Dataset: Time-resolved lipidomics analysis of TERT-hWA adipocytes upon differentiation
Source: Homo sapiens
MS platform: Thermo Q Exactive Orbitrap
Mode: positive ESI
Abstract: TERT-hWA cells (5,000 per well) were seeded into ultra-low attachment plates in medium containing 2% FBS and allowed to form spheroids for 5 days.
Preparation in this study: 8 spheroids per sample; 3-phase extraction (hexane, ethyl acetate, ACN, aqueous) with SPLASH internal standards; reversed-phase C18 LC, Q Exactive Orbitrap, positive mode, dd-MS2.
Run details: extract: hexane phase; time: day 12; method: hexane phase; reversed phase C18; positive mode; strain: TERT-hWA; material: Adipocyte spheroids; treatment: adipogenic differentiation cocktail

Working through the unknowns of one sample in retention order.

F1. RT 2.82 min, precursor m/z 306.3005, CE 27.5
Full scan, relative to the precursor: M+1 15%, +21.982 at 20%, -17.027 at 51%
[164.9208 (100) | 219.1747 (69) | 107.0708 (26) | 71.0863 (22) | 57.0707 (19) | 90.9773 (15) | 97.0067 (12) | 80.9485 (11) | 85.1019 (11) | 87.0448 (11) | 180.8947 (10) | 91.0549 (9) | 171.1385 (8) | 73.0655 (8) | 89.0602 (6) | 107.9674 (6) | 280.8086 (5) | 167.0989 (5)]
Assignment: C17H40NO3+; most likely C17H36O3 as [M+NH4]+. No structure assigned. Some main peaks are unassigned, so the spectrum may be mixed.

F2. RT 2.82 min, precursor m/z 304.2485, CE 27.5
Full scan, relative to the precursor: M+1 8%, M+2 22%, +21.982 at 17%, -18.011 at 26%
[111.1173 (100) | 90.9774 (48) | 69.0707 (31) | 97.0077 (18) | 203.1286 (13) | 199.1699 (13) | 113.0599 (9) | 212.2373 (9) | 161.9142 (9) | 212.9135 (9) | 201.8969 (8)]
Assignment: [M+NH4]+ of C16H30O4, probably 2,2,4-Trimethyl-1,3-pentadienol diisobutyrate, CC(C)C(=O)OCC(C)(C)C(OC(=O)C(C)C)C(C)C. Likely class: Carboxylic acids and derivatives.
Annotated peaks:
- 212.2373 = C14H30N+
- 203.1286 = C10H19O4+
- 199.1699 = C12H23O2+
- 113.0599 = C6H9O2+
- 111.1173 = C8H15+
- 69.0707 = C5H9+
Candidates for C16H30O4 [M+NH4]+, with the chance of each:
- 2,2,4-Trimethyl-1,3-pentadienol diisobutyrate, CC(C)C(=O)OCC(C)(C)C(OC(=O)C(C)C)C(C)C (0.84)
- (3-butanoyloxy-2,2,4-trimethylpentyl) butanoate, CCCC(=O)OCC(C)(C)C(OC(=O)CCC)C(C)C (0.04)
- none of these (0.12)

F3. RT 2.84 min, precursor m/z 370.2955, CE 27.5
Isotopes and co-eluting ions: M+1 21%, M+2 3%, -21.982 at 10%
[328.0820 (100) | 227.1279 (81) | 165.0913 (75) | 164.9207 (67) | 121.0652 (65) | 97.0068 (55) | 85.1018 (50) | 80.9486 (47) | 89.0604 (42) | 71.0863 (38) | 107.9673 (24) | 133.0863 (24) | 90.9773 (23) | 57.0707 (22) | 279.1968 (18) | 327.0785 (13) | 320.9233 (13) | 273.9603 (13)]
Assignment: C21H40NO4+; most likely C21H36O4 as [M+NH4]+. No structure assigned. Some main peaks are unassigned, so the spectrum may be mixed.

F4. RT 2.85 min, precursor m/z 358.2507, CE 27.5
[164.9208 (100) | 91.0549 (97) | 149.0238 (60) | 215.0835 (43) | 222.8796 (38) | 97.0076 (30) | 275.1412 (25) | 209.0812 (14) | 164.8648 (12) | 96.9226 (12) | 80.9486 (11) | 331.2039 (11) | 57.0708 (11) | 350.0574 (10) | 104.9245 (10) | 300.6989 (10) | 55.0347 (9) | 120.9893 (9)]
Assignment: Fragments with one fitting formula: 91.0549 C7H7+, 57.0708 C4H9+. Often a marker: 91.0549 (benzyl or tropylium); isomers are possible. The spectrum may be mixed.

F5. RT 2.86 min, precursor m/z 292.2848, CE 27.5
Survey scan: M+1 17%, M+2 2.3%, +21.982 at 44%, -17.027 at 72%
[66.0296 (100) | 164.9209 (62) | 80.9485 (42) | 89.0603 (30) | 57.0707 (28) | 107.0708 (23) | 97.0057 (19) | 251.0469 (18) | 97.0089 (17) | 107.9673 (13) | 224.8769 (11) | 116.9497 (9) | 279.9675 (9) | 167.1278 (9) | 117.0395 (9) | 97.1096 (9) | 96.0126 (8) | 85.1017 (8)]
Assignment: The ion is C16H38NO3+. This scan alone may not settle the call. Some main peaks are unassigned, so the spectrum may be mixed.

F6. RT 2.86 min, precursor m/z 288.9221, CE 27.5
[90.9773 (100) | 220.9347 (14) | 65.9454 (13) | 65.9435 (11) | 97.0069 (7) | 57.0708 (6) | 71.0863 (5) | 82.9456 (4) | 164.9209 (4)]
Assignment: Fragments with one fitting formula: 71.0863 C5H11+, 57.0708 C4H9+. The spectrum may be mixed.

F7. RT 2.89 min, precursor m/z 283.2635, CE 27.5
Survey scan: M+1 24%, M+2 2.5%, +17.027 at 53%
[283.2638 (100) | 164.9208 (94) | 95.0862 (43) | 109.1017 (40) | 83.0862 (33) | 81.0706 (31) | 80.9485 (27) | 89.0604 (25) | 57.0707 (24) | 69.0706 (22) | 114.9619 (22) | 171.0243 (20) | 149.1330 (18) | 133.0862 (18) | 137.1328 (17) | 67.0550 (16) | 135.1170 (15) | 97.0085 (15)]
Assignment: C18H35O2+; most likely C18H34O2 as [M+H]+. No structure assigned.
Annotated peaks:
- 283.2638 = precursor
- 149.1330 = C11H17+
- 137.1328 = C10H17+
- 135.1170 = C10H15+
- 109.1017 = C8H13+
- 95.0862 = C7H11+
- 83.0862 = C6H11+
- 81.0706 = C6H9+
- 69.0706 = C5H9+
- 67.0550 = C5H7+
- 57.0707 = C4H9+

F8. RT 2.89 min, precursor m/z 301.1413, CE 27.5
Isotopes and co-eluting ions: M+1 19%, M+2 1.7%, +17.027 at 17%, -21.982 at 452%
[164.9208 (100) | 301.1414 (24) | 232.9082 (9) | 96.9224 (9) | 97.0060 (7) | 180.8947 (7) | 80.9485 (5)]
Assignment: The ion is C16H22NaO4+. This ion alone may not settle the call. Some main peaks are unassigned, so the spectrum may be mixed.

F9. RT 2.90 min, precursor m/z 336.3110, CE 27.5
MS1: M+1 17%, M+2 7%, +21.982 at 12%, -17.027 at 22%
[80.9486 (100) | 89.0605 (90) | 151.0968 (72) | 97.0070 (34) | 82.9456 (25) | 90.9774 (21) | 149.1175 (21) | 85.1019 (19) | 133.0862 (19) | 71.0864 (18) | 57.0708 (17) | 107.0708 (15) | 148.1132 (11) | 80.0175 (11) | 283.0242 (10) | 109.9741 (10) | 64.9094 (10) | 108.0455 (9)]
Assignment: The ion is C18H42NO4+. Likely class: Organooxygen compounds.
Annotated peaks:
- 151.0968 = C6H15O4+
- 149.1175 = C7H17O3+
- 107.0708 = C4H11O3+
- 85.1019 = C6H13+
- 71.0864 = C5H11+
- 57.0708 = C4H9+

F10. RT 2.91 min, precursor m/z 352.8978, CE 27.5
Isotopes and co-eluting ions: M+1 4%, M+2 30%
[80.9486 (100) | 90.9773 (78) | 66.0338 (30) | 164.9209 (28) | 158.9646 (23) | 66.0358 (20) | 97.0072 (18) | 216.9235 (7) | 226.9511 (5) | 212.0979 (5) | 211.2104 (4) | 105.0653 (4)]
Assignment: Reads as inorganic or metal-containing ion.

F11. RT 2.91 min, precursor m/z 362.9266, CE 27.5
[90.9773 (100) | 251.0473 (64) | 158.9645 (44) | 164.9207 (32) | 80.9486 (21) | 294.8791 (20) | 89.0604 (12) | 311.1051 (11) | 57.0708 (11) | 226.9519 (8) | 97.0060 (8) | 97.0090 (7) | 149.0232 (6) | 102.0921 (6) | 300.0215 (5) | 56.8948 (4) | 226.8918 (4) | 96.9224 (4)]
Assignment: Reads as salt cluster ion (C5H5O10Na6+). This scan alone may not settle the call. The spectrum may be mixed.

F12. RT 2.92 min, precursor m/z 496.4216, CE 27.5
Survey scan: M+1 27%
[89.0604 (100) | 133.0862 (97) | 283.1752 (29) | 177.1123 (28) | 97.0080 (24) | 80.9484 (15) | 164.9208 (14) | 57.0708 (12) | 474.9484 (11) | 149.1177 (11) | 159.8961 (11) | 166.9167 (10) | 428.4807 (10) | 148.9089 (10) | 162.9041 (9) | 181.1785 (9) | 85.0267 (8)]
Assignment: C26H58NO7+; most likely C26H54O7 as [M+NH4]+. No structure assigned.
Annotated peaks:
- 283.1752 = C12H27O7+
- 149.1177 = C7H17O3+
- 57.0708 = C4H9+
Candidates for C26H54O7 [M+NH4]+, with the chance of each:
- 3,6,9,12,15,18-Hexaoxadotriacontan-1-ol, CCCCCCCCCCCCCCOCCOCCOCCOCCOCCOCCO (0.30)
- CCCCCCCCCCCCC(C)OCCOCCOCCOCCOCCOCCO (in silico) (0.05)
- none of these (0.65)

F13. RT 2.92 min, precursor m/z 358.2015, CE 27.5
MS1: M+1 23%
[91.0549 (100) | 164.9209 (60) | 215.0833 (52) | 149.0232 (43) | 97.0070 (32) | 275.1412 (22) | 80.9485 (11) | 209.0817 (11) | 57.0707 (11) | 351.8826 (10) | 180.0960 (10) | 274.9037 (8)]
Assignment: Best ion formula, uncertain: C21H28NO4+. The call may need more than this one scan.

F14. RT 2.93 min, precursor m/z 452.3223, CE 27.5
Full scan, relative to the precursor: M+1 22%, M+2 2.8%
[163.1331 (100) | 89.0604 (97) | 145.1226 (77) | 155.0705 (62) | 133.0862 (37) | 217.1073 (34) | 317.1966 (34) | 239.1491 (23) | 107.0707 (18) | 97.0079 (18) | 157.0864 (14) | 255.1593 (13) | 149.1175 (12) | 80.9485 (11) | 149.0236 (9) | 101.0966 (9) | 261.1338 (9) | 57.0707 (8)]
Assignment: [M+NH4]+ of C22H42O8, probably Bis[2-(2-butoxyethoxy)ethyl] hexandioate, CCCCOCCOCCOC(=O)CCCCC(=O)OCCOCCOCCCC.
Annotated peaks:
- 239.1491 = C10H23O6+
- 217.1073 = C10H17O5+
- 163.1331 = C8H19O3+ (*OCCOCCOCCCC)
- 157.0864 = C8H13O3+
- 155.0705 = C8H11O3+
- 149.1175 = C7H17O3+
- 149.0236 = C8H5O3+
- 145.1226 = C8H17O2+ (*CCOCCOCCCC)
- 133.0862 = C6H13O3+
- 107.0707 = C4H11O3+
- 101.0966 = C6H13O+ (*CCOCCCC)
- 89.0604 = C4H9O2+
- 57.0707 = C4H9+ (*CCCC)
Candidates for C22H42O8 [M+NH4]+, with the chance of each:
- Bis[2-(2-butoxyethoxy)ethyl] hexandioate, CCCCOCCOCCOC(=O)CCCCC(=O)OCCOCCOCCCC (0.71)
- none of these (0.29)

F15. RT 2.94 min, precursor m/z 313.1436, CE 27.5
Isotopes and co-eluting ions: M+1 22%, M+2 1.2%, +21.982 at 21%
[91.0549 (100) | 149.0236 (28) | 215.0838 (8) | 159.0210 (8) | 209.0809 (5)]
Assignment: [M+H]+ of C19H20O4; probably Benzyl butyl phthalate, CCCCOC(=O)c1ccccc1C(=O)OCc1ccccc1 or a near isomer. Likely class: Benzene and substituted derivatives.
Annotated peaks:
- 209.0809 = C11H13O4+
- 149.0236 = C8H5O3+
- 91.0549 = C7H7+
Candidates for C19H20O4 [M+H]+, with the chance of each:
- Benzyl butyl phthalate, CCCCOC(=O)c1ccccc1C(=O)OCc1ccccc1 (0.83)
- none of these (0.17)

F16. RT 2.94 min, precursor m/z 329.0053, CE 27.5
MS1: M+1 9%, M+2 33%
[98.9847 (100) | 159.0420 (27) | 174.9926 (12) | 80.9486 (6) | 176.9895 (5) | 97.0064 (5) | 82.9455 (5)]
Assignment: Best ion formula, uncertain: C9H19Cl3O4P+. The selected precursor is its M+2 isotope peak.

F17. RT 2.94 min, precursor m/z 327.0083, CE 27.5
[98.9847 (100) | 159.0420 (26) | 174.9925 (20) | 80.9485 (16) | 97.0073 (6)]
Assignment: Best ion formula, uncertain: C9H19Cl3O4P+. The spectrum may be mixed.

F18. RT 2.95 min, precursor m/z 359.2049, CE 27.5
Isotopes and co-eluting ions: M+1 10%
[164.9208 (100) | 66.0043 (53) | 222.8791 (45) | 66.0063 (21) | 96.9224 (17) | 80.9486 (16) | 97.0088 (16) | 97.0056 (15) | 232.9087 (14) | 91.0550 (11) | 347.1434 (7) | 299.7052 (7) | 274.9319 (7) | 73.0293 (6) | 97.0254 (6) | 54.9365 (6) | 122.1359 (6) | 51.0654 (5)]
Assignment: Fragments with one fitting formula: 91.0550 C7H7+, 73.0293 C3H5O2+.

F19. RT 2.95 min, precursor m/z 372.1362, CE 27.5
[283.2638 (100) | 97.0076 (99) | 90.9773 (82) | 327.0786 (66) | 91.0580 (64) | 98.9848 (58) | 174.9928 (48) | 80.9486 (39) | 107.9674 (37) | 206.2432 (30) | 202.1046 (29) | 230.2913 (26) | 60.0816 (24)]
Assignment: Neutral losses: C2H7N to 327.0786. Fragments with one fitting formula: 60.0816 C3H10N+. The spectrum may be mixed.

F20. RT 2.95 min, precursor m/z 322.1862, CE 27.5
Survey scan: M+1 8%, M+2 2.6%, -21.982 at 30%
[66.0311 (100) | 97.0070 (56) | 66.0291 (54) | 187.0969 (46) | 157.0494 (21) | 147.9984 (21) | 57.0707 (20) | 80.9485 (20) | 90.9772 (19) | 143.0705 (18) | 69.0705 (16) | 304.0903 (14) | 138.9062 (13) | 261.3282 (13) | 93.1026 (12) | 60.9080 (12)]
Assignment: Fragments with one fitting formula: 69.0705 C5H9+, 57.0707 C4H9+.

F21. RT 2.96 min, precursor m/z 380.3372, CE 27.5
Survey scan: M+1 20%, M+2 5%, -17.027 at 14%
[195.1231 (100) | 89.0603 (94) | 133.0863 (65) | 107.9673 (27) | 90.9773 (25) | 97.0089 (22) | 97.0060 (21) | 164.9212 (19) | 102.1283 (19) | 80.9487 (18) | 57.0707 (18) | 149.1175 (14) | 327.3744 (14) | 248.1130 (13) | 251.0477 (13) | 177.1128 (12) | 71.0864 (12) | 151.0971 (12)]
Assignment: [M+NH4]+ of C20H42O5; a weak lead is 3,6,9,12-Tetraoxatetracosan-1-ol, CCCCCCCCCCCCOCCOCCOCCOCCO or something close to it. Likely class: Organooxygen compounds.
Annotated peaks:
- 195.1231 = C8H19O5+
- 151.0971 = C6H15O4+
- 149.1175 = C7H17O3+
- 71.0864 = C5H11+
- 57.0707 = C4H9+
Candidates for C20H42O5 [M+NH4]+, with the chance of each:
- 3,6,9,12-Tetraoxatetracosan-1-ol, CCCCCCCCCCCCOCCOCCOCCOCCO (0.58)
- 2-[2-[2-(2-dodecan-2-yloxyethoxy)ethoxy]ethoxy]ethanol, CCCCCCCCCCC(C)OCCOCCOCCOCCO (0.15)
- none of these (0.27)

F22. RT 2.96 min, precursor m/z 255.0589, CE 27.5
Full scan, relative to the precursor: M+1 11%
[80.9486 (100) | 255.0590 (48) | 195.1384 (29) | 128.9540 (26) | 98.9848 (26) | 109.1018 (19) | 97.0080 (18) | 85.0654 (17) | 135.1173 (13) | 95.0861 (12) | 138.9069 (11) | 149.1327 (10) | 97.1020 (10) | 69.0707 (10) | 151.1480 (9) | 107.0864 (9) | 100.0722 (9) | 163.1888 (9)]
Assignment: Unassigned.

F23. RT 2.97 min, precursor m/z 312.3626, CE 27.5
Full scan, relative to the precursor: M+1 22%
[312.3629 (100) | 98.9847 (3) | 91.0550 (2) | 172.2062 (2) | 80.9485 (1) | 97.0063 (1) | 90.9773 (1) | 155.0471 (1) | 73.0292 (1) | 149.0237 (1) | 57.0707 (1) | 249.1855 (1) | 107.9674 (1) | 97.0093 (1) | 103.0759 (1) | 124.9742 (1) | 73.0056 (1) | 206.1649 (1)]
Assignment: Best ion formula, uncertain: C21H46N+. The call may need more than this one scan.

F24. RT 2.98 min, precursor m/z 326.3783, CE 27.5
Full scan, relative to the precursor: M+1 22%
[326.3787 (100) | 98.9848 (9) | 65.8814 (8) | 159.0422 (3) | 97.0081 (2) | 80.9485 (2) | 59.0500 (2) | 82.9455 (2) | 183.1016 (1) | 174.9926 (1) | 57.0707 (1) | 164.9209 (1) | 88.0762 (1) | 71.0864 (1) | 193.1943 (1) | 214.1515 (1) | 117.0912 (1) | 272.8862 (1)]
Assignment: Best ion formula, uncertain: C22H48N+. The call may need more than this one scan.

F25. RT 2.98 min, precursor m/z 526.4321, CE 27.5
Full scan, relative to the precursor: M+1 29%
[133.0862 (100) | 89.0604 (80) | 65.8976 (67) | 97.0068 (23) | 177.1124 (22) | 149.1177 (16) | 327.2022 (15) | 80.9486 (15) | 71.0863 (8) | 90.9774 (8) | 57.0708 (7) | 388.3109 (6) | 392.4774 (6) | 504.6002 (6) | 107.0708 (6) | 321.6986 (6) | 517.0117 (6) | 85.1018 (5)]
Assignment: C27H60NO8+; most likely C27H56O8 as [M+NH4]+. No structure assigned. Likely class: Organooxygen compounds.
Annotated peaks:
- 327.2022 = C14H31O8+
- 149.1177 = C7H17O3+
- 107.0708 = C4H11O3+
- 85.1018 = C6H13+
- 71.0863 = C5H11+
- 57.0708 = C4H9+
Candidates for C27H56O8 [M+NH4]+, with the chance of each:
- CCCCCCCCCCCCCOCCOCCOCCOCCOCCOCCOCCO (0.26)
- CC(C)CCCCCCCCCCOCCOCCOCCOCCOCCOCCOCCO (0.07)
- CCCCCCCCCCCC(C)OCCOCCOCCOCCOCCOCCOCCO (in silico) (0.04)
- none of these (0.63)
